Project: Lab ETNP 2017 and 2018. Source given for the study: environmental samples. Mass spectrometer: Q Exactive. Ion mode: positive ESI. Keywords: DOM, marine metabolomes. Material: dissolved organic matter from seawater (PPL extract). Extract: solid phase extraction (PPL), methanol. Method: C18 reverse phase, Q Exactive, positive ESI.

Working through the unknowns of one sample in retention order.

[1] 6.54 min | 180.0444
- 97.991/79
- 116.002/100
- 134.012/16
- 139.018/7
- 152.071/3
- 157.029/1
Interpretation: Likely calcium adduct ion: CaC6H10N3O+.

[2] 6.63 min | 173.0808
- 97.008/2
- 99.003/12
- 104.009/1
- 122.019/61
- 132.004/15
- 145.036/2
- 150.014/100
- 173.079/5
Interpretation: The ion is C8H13O4+. This ion alone may not settle the call. Some main peaks are unassigned, so the spectrum may be mixed.

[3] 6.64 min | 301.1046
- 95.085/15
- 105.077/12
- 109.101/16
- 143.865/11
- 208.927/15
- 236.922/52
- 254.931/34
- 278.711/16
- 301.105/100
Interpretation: Tentative composition C12H22KO6+. This ion alone may not settle the call.

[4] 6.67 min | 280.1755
- 91.075/27 "C4H11O2+ (C8H15NO4 lost)"
- 101.023/32 "C4H5O3+ (C8H21NO3 lost)"
- 115.039/2
- 119.034/5 "C4H7O4+ (C8H19NO2 lost)"
- 141.055/2
- 159.065/35
- 173.081/100
- 191.091/81 "C8H15O5+ (C4H11NO lost)"
- 219.057/3
- 220.060/9
- 231.122/8 "C11H19O5+ (CH7NO lost)"
- 262.180/2
- 263.149/78 "C12H23O6+ (NH3 lost)"
Interpretation: Ion C12H26NO6+, likely [M+NH4]+ of C12H22O6; structure open.
Possible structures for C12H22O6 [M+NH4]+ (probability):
- bis(2-methoxypropyl) butanedioate, COC(C)COC(=O)CCC(=O)OCC(C)OC: 0.15
- bis(3-methoxypropyl) butanedioate, COCCCOC(=O)CCC(=O)OCCCOC (in silico): 0.13
- bis(2-methoxypropyl) 2-methylpropanedioate, COC(C)COC(=O)C(C)C(=O)OCC(C)OC: 0.03
- bis(1-methoxypropan-2-yl) butanedioate, COCC(C)OC(=O)CCC(=O)OC(C)COC (in silico): 0.03
- other: 0.66

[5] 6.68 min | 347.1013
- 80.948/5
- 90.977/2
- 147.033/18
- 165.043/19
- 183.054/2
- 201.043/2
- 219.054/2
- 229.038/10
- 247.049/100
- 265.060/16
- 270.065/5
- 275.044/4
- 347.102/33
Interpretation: Likely calcium adduct ion: CaC13H23O8+.

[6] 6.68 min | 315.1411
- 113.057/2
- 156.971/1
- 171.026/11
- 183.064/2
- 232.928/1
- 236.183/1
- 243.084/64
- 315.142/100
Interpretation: Formula candidates: C19H23O2S+ (score 0.30, explains 66%); C13H24NaO7+ (score 0.19, explains 74%).

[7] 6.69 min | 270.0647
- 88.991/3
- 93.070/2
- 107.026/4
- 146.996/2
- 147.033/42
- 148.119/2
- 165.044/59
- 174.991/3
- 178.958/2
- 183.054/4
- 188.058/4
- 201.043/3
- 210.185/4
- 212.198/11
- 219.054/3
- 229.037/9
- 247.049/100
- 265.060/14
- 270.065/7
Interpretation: Likely calcium adduct ion: CaC10H16NO5+.

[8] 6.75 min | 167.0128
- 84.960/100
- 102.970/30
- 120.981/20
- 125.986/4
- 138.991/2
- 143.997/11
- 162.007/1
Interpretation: Likely inorganic or metal-containing ion.

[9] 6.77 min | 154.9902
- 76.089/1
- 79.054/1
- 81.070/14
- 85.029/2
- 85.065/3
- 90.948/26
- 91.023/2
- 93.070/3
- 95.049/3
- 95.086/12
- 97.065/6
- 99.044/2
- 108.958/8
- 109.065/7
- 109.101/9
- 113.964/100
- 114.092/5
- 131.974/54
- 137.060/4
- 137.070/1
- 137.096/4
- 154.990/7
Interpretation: Likely iron adduct ion: FeC4H7N2O+.

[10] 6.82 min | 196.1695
- 84.044/20 "C4H6NO+ (C8H16 lost)"
- 113.964/3
- 131.974/2
- 140.107/98 "C8H14NO+ (C4H8 lost)"
- 196.170/100 "C12H22NO+ (precursor)"
Interpretation: Ion C12H22NO+, likely [M+H]+ of C12H21NO; structure open.

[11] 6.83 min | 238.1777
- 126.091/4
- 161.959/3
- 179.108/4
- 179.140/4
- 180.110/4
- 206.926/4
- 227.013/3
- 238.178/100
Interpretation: The ion is C12H25NNaO2+. This ion alone may not settle the call.

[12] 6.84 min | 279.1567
- 80.948/7
- 123.042/5 "C5H8NaO2+ (C9H16O2 lost)"
- 123.081/1
- 149.023/6
- 157.049/1
- 159.054/1
- 163.073/6 "C8H12NaO2+ (C6H12O2 lost)"
- 173.052/1
- 179.105/2 "C9H16NaO2+ (C5H8O2 lost)"
- 201.046/2
- 203.104/6 "C11H16NaO2+ (C3H8O2 lost)"
- 219.057/35
- 221.115/19 "C11H18NaO3+ (C3H6O lost)"
- 261.147/26 "C14H22NaO3+ (H2O lost)"
- 279.157/100 "C14H24NaO4+ (precursor)"
Interpretation: Ion C14H24NaO4+, likely [M+Na]+ of C14H24O4; structure open.

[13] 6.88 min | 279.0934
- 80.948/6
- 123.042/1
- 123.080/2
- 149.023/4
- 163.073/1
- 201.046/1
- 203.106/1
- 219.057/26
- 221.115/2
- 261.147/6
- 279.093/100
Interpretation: The ion is C18H16OP+.

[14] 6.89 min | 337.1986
- 80.948/1
- 86.097/1
- 123.042/3 "C5H8NaO2+"
- 124.101/1
- 163.073/3 "C8H12NaO2+ (C9H18O3 lost)"
- 181.083/6 "C8H14NaO3+ (C9H16O2 lost)"
- 203.104/4 "C11H16NaO2+ (C6H14O3 lost)"
- 221.115/11 "C11H18NaO3+ (C6H12O2 lost)"
- 237.145/1
- 261.146/7 "C14H22NaO3+ (C3H8O2 lost)"
- 271.732/1
- 272.263/1
- 279.157/38 "C14H24NaO4+ (C3H6O lost)"
- 319.187/6
- 337.199/100 "C17H30NaO5+ (precursor)"
Interpretation: Tentative composition C17H30NaO5+. This ion alone may not settle the call.

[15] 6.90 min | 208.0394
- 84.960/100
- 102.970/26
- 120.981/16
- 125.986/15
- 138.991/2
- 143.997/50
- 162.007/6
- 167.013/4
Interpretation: Likely calcium adduct ion: CaC7H10N3O2+.
